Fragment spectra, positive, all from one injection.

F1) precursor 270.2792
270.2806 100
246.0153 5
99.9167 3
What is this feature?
Tentative composition C17H36NO+. A better scan would help confirm this. Retention 9.4 min.

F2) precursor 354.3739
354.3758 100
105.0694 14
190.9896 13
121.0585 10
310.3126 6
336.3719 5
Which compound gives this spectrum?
Tentative composition C23H48NO+. A better scan would help confirm this. Retention 9.5 min.

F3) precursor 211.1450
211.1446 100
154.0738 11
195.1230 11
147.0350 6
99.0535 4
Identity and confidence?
Likely formula C11H18N2O2 ([M+H]+, ion C11H19N2O2+). A better scan would help confirm this. Confidence 0.76. Retention 9.7 min.
Candidates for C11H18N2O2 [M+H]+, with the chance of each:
28% Cyclo(proline-leucine), CC(C)CC1NC(=O)C2CCCN2C1=O
72% other

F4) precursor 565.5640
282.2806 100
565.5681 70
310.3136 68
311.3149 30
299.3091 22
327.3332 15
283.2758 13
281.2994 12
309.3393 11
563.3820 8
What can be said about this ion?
Fragment formulas: 327.3332 C20H43N2O+, 310.3136 C20H40NO+, 283.2758 C17H35N2O+, 282.2806 C18H36NO+. [M+H]+ of C36H72N2O2; probably N-[2-(hexadecanoylamino)ethyl]octadecanamide, CCCCCCCCCCCCCCCCCC(=O)NCCNC(=O)CCCCCCCCCCCCCCC or a near isomer. Likely class: Fatty Acyls. Confidence 0.73. Retention 9.7 min.
Candidates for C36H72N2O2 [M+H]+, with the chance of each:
73% N-[2-(hexadecanoylamino)ethyl]octadecanamide, CCCCCCCCCCCCCCCCCC(=O)NCCNC(=O)CCCCCCCCCCCCCCC
27% other

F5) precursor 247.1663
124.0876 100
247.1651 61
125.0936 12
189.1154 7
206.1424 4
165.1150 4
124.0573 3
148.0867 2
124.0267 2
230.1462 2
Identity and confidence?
Tentative composition C12H19N6+. A better scan would help confirm this. Confidence 0.90. Retention 9.9 min.

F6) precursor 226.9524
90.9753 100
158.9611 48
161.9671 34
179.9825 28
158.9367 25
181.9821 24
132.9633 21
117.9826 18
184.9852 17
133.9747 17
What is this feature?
Likely inorganic or metal-containing ion. A better scan would help confirm this. Confidence 0.76. Retention 9.9 min.

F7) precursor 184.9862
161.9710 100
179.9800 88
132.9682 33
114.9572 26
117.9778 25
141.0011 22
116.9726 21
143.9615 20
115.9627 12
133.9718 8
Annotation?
Likely inorganic or metal-containing ion. Confidence 0.80. Retention 10.0 min.

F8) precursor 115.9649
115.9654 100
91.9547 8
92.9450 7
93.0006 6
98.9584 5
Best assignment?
Likely inorganic or metal-containing ion. A better scan would help confirm this. Confidence 0.71. Retention 10.0 min.

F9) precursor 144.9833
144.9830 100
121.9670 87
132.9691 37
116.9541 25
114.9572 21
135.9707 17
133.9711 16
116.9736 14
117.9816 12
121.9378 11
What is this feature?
Tentative composition C5H2N2NaS+. A better scan would help confirm this. Much of the strong signal is not assigned to this ion. Retention 10.0 min.

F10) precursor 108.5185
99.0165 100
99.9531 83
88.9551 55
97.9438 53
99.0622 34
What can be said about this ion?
Likely inorganic or metal-containing ion. A better scan would help confirm this. Confidence 0.76. Retention 10.0 min.

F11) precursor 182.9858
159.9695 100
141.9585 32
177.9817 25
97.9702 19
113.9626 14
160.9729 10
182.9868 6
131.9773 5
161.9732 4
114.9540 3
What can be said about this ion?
Likely inorganic or metal-containing ion. Confidence 0.80. Retention 10.0 min.

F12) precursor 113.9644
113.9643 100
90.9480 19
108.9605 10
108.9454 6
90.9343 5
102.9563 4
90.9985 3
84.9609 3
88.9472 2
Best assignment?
Reads as iron adduct ion (FeC2H4NO+). A better scan would help confirm this. Confidence 0.95. Retention 10.0 min.

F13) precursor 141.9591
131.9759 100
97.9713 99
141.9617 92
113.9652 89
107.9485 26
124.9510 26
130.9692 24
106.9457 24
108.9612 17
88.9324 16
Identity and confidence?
Likely inorganic or metal-containing ion. A better scan would help confirm this. Confidence 0.78. Retention 10.0 min.

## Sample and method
Source: Staphylococcus epidermidis
MS platform: maXis
Study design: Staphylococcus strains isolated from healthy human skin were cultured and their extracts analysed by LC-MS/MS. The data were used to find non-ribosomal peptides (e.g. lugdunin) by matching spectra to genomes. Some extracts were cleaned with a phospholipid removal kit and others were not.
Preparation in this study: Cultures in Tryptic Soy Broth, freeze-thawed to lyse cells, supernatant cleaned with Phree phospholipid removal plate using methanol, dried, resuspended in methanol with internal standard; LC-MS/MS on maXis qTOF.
Material: bacterial culture supernatant extract
Setting: healthy human skin isolate
Medium: Tryptic Soy Broth
Extract: methanol
Dataset: Staphylococcus healthy skin isolates
